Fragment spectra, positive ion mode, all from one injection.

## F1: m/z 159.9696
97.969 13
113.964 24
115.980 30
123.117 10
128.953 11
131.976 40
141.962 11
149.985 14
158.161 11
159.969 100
Likely inorganic or metal-containing ion. Estimated probability 0.80. Eluted at 10.0 min.

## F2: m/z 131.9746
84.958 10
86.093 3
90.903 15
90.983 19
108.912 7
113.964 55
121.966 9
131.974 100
Probably not a sample metabolite as such: iron adduct ion, FeC2H6NO2+. A better scan would help confirm this. Estimated probability 0.93. Eluted at 10.0 min.

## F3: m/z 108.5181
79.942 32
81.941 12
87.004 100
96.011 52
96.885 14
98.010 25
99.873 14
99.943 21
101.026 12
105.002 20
Likely inorganic or metal-containing ion. A better scan would help confirm this. Estimated probability 0.77. Eluted at 10.0 min.

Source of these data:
Instrument: maXis
Run type: blank
Study: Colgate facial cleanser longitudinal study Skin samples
